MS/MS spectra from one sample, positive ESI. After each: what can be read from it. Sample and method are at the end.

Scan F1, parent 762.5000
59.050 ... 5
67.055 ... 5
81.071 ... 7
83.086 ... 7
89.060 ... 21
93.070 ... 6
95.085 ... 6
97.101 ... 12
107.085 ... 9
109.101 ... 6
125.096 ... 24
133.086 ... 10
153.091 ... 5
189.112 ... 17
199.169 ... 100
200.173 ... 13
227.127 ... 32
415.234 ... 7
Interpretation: Best ion formula, uncertain: C39H72NO13+. A better scan would help confirm this. Elutes at 5.0 min.
Assigned peaks: 59.050 C3H7O+; 67.055 C5H7+; 81.071 C6H9+; 83.086 C6H11+; 89.060 C4H9O2+; 93.070 C7H9+; 95.085 C7H11+; 97.101 C7H13+; 107.085 C8H11+; 109.101 C8H13+; 133.086 C6H13O3+; 153.091 C9H13O2+; 189.112 C9H17O4+; 199.169 C12H23O2+; 227.127 C12H19O4+; 415.234 C21H35O8+

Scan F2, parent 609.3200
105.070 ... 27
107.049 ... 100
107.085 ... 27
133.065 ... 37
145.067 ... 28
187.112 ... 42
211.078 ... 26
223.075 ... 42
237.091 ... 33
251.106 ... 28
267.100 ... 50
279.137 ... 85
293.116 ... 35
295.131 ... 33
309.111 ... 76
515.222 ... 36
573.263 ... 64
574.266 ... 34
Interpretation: C30H50NaO11+; most likely C30H50O11 as [M+Na]+. No structure assigned. Another ion of the same compound would help confirm this. Elutes at 5.0 min.
Assigned peaks: 105.070 C8H9+; 107.049 C7H7O+; 107.085 C8H11+; 133.065 C9H9O+; 187.112 C13H15O+; 223.075 C15H11O2+; 237.091 C16H13O2+

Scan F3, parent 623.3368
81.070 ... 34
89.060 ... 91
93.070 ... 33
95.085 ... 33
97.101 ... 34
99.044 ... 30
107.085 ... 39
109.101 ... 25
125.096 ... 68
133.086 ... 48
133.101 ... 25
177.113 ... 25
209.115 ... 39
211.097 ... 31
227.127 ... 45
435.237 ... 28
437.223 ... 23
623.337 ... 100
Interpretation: C31H52NaO11+; most likely C31H52O11 as [M+Na]+. No structure assigned. A better scan would help confirm this. Elutes at 5.0 min.
Assigned peaks: 81.070 C6H9+; 89.060 C4H9O2+; 93.070 C7H9+; 95.085 C7H11+; 97.101 C7H13+; 99.044 C5H7O2+; 107.085 C8H11+; 109.101 C8H13+; 133.086 C6H13O3+; 133.101 C10H13+; 177.113 C8H17O4+; 209.115 C10H18NaO3+; 211.097 C11H15O4+; 227.127 C12H19O4+; 623.337 C31H52NaO11+ precursor

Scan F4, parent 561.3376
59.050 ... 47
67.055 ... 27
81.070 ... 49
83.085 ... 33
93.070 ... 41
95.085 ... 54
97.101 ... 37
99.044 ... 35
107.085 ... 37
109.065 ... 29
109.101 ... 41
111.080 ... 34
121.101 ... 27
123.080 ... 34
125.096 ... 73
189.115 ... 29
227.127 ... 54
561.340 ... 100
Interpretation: Best ion formula, uncertain: C30H50NaO8+. Another ion of the same compound would help confirm this. Elutes at 5.0 min.
Assigned peaks: 59.050 C3H7O+; 67.055 C5H7+; 81.070 C6H9+; 83.085 C6H11+; 93.070 C7H9+; 95.085 C7H11+; 97.101 C7H13+; 99.044 C5H7O2+; 107.085 C8H11+; 109.065 C7H9O+; 109.101 C8H13+; 111.080 C7H11O+; 121.101 C9H13+; 561.340 C30H50NaO8+ precursor

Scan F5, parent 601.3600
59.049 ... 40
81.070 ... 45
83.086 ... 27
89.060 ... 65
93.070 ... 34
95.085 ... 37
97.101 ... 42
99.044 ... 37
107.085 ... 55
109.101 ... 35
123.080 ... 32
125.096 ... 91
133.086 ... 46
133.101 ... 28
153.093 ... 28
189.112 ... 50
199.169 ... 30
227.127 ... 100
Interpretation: C31H53O11+; most likely C31H52O11 as [M+H]+. No structure assigned. Another ion of the same compound would help confirm this. Elutes at 5.0 min.
Assigned peaks: 59.049 C3H7O+; 81.070 C6H9+; 83.086 C6H11+; 89.060 C4H9O2+; 93.070 C7H9+; 95.085 C7H11+; 97.101 C7H13+; 99.044 C5H7O2+; 107.085 C8H11+; 109.101 C8H13+; 133.086 C6H13O3+; 133.101 C10H13+; 189.112 C9H17O4+; 199.169 C12H23O2+; 227.127 C12H19O4+

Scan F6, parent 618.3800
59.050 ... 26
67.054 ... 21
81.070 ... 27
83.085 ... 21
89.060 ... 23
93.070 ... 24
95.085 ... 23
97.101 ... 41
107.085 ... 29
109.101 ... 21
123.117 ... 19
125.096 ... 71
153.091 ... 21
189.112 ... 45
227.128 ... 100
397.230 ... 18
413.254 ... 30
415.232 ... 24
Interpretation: Best ion formula, uncertain: C31H56NO11+. Elutes at 5.0 min.
Assigned peaks: 59.050 C3H7O+; 67.054 C5H7+; 81.070 C6H9+; 83.085 C6H11+; 89.060 C4H9O2+; 93.070 C7H9+; 95.085 C7H11+; 97.101 C7H13+; 107.085 C8H11+; 109.101 C8H13+; 123.117 C9H15+; 153.091 C9H13O2+; 189.112 C9H17O4+; 227.128 C12H19O4+; 413.254 C22H37O7+; 415.232 C21H35O8+

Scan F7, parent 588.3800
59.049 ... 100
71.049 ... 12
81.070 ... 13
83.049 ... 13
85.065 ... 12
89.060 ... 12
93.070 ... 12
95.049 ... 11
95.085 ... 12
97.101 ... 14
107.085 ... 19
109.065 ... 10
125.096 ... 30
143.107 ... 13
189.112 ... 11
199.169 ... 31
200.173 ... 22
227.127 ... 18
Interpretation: Small ions: 107.085 C8H11+, 97.101 C7H13+, 95.085 C7H11+, 93.070 C7H9+, 89.060 C4H9O2+, 81.070 C6H9+, 59.049 C3H7O+. Elutes at 5.0 min.

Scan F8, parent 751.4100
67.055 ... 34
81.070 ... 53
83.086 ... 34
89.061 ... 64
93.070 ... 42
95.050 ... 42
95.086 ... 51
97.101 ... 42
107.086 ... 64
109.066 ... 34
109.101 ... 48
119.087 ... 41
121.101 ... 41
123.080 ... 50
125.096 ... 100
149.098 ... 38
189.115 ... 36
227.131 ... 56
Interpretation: Small ions: 121.101 C9H13+, 109.101 C8H13+, 109.066 C7H9O+, 107.086 C8H11+, 97.101 C7H13+, 95.086 C7H11+, 95.050 C6H7O+, 93.070 C7H9+, 89.061 C4H9O2+, 83.086 C6H11+, 81.070 C6H9+, 67.055 C5H7+. Elutes at 5.0 min.

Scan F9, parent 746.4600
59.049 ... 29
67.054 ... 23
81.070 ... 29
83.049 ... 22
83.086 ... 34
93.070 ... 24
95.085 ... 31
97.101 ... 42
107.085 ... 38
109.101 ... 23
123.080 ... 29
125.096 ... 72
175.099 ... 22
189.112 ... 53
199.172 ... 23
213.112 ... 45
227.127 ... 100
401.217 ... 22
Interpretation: Small ions: 109.101 C8H13+, 107.085 C8H11+, 97.101 C7H13+, 95.085 C7H11+, 93.070 C7H9+, 83.086 C6H11+, 81.070 C6H9+, 67.054 C5H7+, 59.049 C3H7O+. Elutes at 5.0 min.

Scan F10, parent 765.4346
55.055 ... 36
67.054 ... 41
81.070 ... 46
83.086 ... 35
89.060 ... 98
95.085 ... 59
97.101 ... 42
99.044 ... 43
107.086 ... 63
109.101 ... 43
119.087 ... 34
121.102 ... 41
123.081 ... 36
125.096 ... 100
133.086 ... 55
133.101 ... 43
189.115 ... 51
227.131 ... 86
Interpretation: Best ion formula, uncertain: C39H66NaO13+. A better scan would help confirm this. Elutes at 5.0 min.
Assigned peaks: 55.055 C4H7+; 67.054 C5H7+; 81.070 C6H9+; 83.086 C6H11+; 89.060 C4H9O2+; 95.085 C7H11+; 97.101 C7H13+; 99.044 C5H7O2+; 107.086 C8H11+; 109.101 C8H13+; 119.087 C9H11+; 121.102 C9H13+; 133.086 C6H13O3+; 133.101 C10H13+

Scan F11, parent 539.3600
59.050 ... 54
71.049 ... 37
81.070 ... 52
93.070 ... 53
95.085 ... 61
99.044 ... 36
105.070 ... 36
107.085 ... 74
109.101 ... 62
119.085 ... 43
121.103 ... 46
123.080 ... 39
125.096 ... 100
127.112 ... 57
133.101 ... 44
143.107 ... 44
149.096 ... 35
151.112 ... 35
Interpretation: Best ion formula, uncertain: C30H51O8+. Elutes at 5.0 min.
Assigned peaks: 59.050 C3H7O+; 71.049 C4H7O+; 81.070 C6H9+; 93.070 C7H9+; 95.085 C7H11+; 99.044 C5H7O2+; 105.070 C8H9+; 107.085 C8H11+; 109.101 C8H13+; 119.085 C9H11+; 127.112 C8H15O+; 133.101 C10H13+; 143.107 C8H15O2+; 149.096 C10H13O+; 151.112 C10H15O+

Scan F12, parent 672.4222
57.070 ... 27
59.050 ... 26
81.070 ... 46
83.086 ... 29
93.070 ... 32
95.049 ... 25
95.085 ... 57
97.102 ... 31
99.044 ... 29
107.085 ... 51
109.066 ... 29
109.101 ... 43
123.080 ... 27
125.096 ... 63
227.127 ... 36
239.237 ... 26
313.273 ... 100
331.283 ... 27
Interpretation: C31H62NO14+; most likely C31H58O14 as [M+NH4]+. No structure assigned. Elutes at 5.1 min.
Assigned peaks: 57.070 C4H9+; 59.050 C3H7O+; 81.070 C6H9+; 83.086 C6H11+; 93.070 C7H9+; 95.049 C6H7O+; 95.085 C7H11+; 97.102 C7H13+; 99.044 C5H7O2+; 107.085 C8H11+; 109.066 C7H9O+; 109.101 C8H13+; 227.127 C12H19O4+; 239.237 C16H31O+; 313.273 C19H37O3+; 331.283 C19H39O4+

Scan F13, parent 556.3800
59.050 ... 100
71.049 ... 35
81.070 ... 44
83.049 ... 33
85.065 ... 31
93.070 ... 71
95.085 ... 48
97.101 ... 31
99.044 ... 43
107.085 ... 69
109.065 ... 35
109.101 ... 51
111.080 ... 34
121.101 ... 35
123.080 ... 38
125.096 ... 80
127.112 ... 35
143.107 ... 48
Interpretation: Small ions: 121.101 C9H13+, 109.101 C8H13+, 107.085 C8H11+, 97.101 C7H13+, 95.085 C7H11+, 93.070 C7H9+, 81.070 C6H9+, 59.050 C3H7O+. Formula candidates: C37H50NO3+ 0.13. Elutes at 5.1 min.

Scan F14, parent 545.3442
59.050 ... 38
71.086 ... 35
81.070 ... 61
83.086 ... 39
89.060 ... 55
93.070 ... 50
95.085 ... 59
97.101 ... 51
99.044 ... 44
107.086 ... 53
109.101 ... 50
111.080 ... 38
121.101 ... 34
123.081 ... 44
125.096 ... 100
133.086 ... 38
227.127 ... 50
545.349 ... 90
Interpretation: Small ions: 121.101 C9H13+, 109.101 C8H13+, 107.086 C8H11+, 97.101 C7H13+, 95.085 C7H11+, 93.070 C7H9+, 89.060 C4H9O2+, 83.086 C6H11+, 81.070 C6H9+, 71.086 C5H11+, 59.050 C3H7O+. Formula candidates: C32H49O7+ 0.22. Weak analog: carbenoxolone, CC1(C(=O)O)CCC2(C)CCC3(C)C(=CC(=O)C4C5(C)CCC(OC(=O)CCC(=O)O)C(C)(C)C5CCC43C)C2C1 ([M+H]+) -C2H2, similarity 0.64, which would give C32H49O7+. Elutes at 5.1 min.

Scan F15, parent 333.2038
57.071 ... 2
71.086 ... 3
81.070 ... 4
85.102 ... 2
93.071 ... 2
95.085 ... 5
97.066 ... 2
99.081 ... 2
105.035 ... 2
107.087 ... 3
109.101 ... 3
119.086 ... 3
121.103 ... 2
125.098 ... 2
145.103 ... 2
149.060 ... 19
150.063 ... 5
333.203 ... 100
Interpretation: C20H29O4+; most likely C20H28O4 as [M+H]+. No structure assigned. A better scan would help confirm this. Elutes at 5.1 min.
Assigned peaks: 57.071 C4H9+; 71.086 C5H11+; 81.070 C6H9+; 85.102 C6H13+; 93.071 C7H9+; 95.085 C7H11+; 97.066 C6H9O+; 99.081 C6H11O+; 105.035 C7H5O+; 107.087 C8H11+; 109.101 C8H13+; 119.086 C9H11+; 149.060 C9H9O2+; 333.203 C20H29O4+ precursor

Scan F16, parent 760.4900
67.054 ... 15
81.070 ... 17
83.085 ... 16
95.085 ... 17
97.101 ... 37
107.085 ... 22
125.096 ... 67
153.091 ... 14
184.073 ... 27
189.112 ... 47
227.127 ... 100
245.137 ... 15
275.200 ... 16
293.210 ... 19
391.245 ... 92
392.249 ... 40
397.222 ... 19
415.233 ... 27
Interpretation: Best ion formula, uncertain: C39H70NO13+. A better scan would help confirm this. Elutes at 5.1 min.
Assigned peaks: 67.054 C5H7+; 81.070 C6H9+; 83.085 C6H11+; 95.085 C7H11+; 97.101 C7H13+; 107.085 C8H11+; 153.091 C9H13O2+; 189.112 C9H17O4+; 227.127 C12H19O4+; 245.137 C12H21O5+; 275.200 C18H27O2+; 293.210 C18H29O3+; 391.245 C23H35O5+; 397.222 C21H33O7+; 415.233 C21H35O8+

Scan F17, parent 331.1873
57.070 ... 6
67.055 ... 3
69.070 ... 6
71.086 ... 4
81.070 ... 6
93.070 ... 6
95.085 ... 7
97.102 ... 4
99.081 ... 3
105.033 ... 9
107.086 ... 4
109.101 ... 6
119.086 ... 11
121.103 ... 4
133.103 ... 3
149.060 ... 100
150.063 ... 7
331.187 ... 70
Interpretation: [M+Na]+ of C18H28O4; best candidate, uncertain: 2-(2-heptoxyethoxy)ethyl benzoate, CCCCCCCOCCOCCOC(=O)c1ccccc1. A better scan would help confirm this. Elutes at 5.1 min.
Chance of each structure for C18H28O4 [M+Na]+: 2-(2-heptoxyethoxy)ethyl benzoate, CCCCCCCOCCOCCOC(=O)c1ccccc1, p=0.53; something else, p=0.47
Assigned peaks: 57.070 C4H9+; 69.070 C5H9+; 81.070 C6H9+; 93.070 C7H9+; 95.085 C7H11+; 105.033 C7H5O+; 107.086 C8H11+; 109.101 C8H13+; 119.086 C9H11+; 149.060 C9H9O2+; 331.187 C18H28NaO4+ precursor

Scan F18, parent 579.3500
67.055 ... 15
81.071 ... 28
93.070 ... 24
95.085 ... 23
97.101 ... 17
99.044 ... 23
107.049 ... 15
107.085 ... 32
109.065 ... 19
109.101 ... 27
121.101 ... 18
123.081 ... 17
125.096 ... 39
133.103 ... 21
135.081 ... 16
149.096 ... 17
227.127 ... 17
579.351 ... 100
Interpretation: Small ions: 121.101 C9H13+, 109.101 C8H13+, 107.085 C8H11+, 97.101 C7H13+, 95.085 C7H11+, 93.070 C7H9+, 81.071 C6H9+, 67.055 C5H7+. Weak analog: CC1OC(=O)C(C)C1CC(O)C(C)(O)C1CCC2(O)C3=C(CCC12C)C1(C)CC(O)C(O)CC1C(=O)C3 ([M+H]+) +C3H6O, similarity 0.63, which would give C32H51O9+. Elutes at 5.1 min.

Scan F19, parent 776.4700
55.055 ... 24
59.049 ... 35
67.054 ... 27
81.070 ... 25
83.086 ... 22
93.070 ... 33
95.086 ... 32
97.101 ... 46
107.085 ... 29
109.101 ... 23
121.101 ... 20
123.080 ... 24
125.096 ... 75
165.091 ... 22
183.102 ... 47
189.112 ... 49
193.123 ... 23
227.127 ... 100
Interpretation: Small ions: 121.101 C9H13+, 109.101 C8H13+, 107.085 C8H11+, 97.101 C7H13+, 95.086 C7H11+, 93.070 C7H9+, 83.086 C6H11+, 81.070 C6H9+, 67.054 C5H7+, 59.049 C3H7O+, 55.055 C4H7+. Elutes at 5.1 min.

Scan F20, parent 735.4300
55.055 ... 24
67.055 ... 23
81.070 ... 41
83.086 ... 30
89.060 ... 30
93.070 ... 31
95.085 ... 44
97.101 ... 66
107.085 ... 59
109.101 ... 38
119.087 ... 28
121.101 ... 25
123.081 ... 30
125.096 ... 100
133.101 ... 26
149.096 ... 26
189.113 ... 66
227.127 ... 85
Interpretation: Small ions: 133.101 C10H13+, 121.101 C9H13+, 109.101 C8H13+, 107.085 C8H11+, 97.101 C7H13+, 95.085 C7H11+, 93.070 C7H9+, 89.060 C4H9O2+, 83.086 C6H11+, 81.070 C6H9+, 67.055 C5H7+, 55.055 C4H7+. Formula candidates: C40H63O12+ 0.35. Elutes at 5.1 min.

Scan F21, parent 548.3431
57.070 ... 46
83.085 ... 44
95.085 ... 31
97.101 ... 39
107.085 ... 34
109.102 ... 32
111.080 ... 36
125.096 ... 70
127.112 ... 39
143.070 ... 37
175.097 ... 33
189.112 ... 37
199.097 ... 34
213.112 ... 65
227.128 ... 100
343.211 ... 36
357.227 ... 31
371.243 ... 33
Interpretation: Best ion formula, uncertain: C27H50NO10+. Elutes at 5.1 min.
Assigned peaks: 57.070 C4H9+; 83.085 C6H11+; 95.085 C7H11+; 97.101 C7H13+; 107.085 C8H11+; 109.102 C8H13+; 111.080 C7H11O+; 127.112 C8H15O+; 143.070 C7H11O3+; 175.097 C8H15O4+; 189.112 C9H17O4+; 199.097 C10H15O4+; 213.112 C11H17O4+; 227.128 C12H19O4+; 343.211 C18H31O6+; 357.227 C19H33O6+; 371.243 C20H35O6+

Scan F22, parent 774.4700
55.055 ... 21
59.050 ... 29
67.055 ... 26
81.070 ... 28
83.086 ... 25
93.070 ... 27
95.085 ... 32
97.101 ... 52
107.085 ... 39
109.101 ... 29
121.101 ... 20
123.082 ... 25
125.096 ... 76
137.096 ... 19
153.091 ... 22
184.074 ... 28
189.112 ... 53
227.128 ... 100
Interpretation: Small ions: 121.101 C9H13+, 109.101 C8H13+, 107.085 C8H11+, 97.101 C7H13+, 95.085 C7H11+, 93.070 C7H9+, 83.086 C6H11+, 81.070 C6H9+, 67.055 C5H7+, 59.050 C3H7O+, 55.055 C4H7+. Elutes at 5.1 min.

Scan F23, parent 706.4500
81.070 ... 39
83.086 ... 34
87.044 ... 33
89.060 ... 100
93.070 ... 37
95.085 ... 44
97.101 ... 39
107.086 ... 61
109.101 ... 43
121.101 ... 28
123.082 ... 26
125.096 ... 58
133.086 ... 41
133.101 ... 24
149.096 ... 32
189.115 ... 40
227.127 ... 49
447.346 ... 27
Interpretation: Small ions: 133.101 C10H13+, 121.101 C9H13+, 109.101 C8H13+, 107.086 C8H11+, 97.101 C7H13+, 95.085 C7H11+, 93.070 C7H9+, 89.060 C4H9O2+, 87.044 C4H7O2+, 83.086 C6H11+, 81.070 C6H9+. Formula candidates: C39H64NO10+ 0.16. Elutes at 5.2 min.

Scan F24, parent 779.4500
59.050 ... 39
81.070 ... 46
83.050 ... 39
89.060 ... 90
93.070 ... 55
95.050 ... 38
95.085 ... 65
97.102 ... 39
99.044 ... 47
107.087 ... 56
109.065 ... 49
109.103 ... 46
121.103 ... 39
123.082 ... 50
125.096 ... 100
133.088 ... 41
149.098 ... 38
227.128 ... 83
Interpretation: Small ions: 107.087 C8H11+, 97.102 C7H13+, 95.085 C7H11+, 95.050 C6H7O+, 93.070 C7H9+, 89.060 C4H9O2+, 83.050 C5H7O+, 81.070 C6H9+, 59.050 C3H7O+. Elutes at 5.2 min.

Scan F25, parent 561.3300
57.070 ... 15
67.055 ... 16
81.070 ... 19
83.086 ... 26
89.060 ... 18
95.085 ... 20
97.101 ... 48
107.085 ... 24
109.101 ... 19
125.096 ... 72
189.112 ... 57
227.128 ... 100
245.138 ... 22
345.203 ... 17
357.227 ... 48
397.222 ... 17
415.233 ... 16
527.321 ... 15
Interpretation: Small ions: 109.101 C8H13+, 107.085 C8H11+, 97.101 C7H13+, 95.085 C7H11+, 89.060 C4H9O2+, 83.086 C6H11+, 81.070 C6H9+, 67.055 C5H7+, 57.070 C4H9+. Elutes at 5.2 min.

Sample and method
Sample origin: Homo sapiens
MS platform: Q Exactive
Preparation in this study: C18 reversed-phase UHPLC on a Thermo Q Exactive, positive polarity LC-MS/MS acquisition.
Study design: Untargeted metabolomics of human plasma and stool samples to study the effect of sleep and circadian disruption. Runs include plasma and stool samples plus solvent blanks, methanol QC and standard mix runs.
Method: C18 RP-UHPLC, positive mode, Q Exactive
Material: feces
Study: ONR HumanStudy
